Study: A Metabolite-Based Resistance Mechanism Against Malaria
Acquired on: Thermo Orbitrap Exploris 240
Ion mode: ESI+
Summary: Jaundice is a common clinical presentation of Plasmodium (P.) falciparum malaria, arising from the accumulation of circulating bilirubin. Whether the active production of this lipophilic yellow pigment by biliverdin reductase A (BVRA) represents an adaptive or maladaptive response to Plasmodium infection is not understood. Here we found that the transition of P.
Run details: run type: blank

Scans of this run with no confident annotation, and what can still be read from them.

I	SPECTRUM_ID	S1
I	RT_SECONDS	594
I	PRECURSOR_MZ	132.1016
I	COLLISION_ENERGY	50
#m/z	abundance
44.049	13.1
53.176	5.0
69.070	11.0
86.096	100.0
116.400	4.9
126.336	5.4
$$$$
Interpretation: Losses from the precursor: CH2O2 to 86.096. Fragment formulas: 86.096 C5H12N+, 44.049 C2H6N+. Likely Leucine, CC(C)CC(N)C(=O)O or a close isomer (C6H13NO2, [M+H]+). Estimated probability 0.82.
Structure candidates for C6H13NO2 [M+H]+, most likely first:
Leucine, CC(C)CC(N)C(=O)O, p=82%
none of these, p=18%

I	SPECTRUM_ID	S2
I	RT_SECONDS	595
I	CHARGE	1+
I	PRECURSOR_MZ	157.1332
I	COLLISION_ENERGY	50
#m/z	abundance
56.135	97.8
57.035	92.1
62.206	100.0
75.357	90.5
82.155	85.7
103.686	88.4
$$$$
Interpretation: Composition C8H17N2O+; not identified further. This scan alone may not settle the call. Some main peaks are unassigned, so the spectrum may be mixed.

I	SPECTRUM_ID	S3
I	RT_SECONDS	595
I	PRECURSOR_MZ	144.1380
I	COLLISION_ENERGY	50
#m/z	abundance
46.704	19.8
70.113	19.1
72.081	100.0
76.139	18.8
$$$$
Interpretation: Composition C8H18NO+; not identified further. This scan alone may not settle the call. Estimated probability 0.98. The spectrum may be mixed.

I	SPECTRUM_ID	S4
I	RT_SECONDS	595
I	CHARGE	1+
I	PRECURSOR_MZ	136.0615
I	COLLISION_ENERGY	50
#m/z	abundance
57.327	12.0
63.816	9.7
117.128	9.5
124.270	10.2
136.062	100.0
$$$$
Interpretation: Composition C5H6N5+; not identified further. This scan alone may not settle the call.

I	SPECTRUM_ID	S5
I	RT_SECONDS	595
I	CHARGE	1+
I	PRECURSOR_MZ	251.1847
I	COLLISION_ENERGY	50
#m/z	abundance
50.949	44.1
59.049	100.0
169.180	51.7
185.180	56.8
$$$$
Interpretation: Best ion formula, uncertain: C12H27O5+. This scan alone may not settle the call.

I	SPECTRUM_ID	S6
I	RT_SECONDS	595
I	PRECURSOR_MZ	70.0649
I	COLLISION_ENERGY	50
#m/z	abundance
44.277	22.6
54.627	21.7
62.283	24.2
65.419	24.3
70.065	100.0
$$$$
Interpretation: Best ion formula, uncertain: C4H8N+. Possibly formed in the source.

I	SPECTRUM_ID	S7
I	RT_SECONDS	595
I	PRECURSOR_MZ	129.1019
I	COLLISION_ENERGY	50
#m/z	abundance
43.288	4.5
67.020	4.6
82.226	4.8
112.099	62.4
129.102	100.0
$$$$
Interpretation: Composition C6H13N2O+; not identified further. This scan alone may not settle the call. Estimated probability 0.98.
Structure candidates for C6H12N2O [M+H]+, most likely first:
CCC1=NCCCN1O, p=6%
1-ethyl-3-hydroxy-2-methyl-2H-imidazole, CCN1C=CN(O)C1C, p=5%
1-oxido-4-aza-1-azoniabicyclo[2.2.2]octane, [O-][N+]12CCN(CC1)CC2, p=5%
CCN1CCCC1=NO (in silico), p=4%
none of these, p=80%

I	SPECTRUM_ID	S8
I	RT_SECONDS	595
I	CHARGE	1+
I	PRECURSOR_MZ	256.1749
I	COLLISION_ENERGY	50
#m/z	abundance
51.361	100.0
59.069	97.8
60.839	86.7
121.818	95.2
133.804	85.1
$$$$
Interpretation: Best ion formula, uncertain: C10H26NO6+. This ion alone may not settle the call. Some main peaks are unassigned, so the spectrum may be mixed.

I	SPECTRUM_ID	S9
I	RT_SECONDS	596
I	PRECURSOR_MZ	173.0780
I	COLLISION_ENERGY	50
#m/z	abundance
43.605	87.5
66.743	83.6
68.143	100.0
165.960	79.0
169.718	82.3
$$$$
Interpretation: Best ion formula, uncertain: C6H14NaO4+. This ion alone may not settle the call. Some main peaks are unassigned, so the spectrum may be mixed.

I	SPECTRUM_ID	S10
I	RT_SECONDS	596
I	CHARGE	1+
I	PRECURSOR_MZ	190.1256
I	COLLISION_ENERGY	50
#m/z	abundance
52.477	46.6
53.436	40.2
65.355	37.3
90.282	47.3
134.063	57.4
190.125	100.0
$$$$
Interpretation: Losses from the precursor: C4H8 to 134.063. Composition C9H20NOS+; not identified further. This scan alone may not settle the call. Some main peaks are unassigned, so the spectrum may be mixed.

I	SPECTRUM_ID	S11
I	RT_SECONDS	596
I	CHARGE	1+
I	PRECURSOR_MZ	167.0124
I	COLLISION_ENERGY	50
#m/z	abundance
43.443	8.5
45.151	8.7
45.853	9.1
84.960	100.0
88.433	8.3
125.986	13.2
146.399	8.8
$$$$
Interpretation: Reads as calcium adduct ion (CaC5H7N2O2+). This scan alone may not settle the call. Estimated probability 0.85.

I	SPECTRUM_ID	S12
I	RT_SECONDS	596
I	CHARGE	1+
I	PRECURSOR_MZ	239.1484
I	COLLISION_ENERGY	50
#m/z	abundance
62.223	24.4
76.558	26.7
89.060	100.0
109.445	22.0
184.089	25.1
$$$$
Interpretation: Composition C10H23O6+; not identified further. This scan alone may not settle the call. Estimated probability 0.91.
Structure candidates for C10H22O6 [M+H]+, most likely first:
pentaethylene glycol, OCCOCCOCCOCCOCCO, p=26%
none of these, p=74%

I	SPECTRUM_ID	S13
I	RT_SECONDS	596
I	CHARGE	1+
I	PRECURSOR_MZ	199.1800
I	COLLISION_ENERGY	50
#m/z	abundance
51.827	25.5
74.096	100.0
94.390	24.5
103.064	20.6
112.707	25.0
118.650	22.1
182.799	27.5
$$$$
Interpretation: Best ion formula, uncertain: C11H23N2O+. Some main peaks are unassigned, so the spectrum may be mixed.

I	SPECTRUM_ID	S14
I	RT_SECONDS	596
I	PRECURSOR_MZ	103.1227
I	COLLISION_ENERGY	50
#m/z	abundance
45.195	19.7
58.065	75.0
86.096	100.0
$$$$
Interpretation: Losses from the precursor: NH3 to 86.096, C2H7N to 58.065. Fragment formulas: 86.096 C5H12N+, 58.065 C3H8N+. Likely formula C5H14N2 ([M+H]+, ion C5H15N2+). Estimated probability 0.99.
Structure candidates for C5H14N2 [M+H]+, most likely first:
Dimethylaminopropylamine, CN(C)CCCN, p=33%
N'-ethylpropane-1,3-diamine, CCNCCCN, p=4%
none of these, p=63%

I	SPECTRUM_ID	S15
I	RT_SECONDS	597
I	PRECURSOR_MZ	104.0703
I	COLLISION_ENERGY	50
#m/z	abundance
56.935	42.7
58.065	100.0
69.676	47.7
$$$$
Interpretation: Losses from the precursor: CH2O2 to 58.065. Composition C4H10NO2+; not identified further. Estimated probability 1.00.

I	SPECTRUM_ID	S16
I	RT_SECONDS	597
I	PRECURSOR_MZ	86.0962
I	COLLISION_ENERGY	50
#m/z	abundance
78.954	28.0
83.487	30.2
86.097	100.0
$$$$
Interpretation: Composition C5H12N+; not identified further. This scan alone may not settle the call.
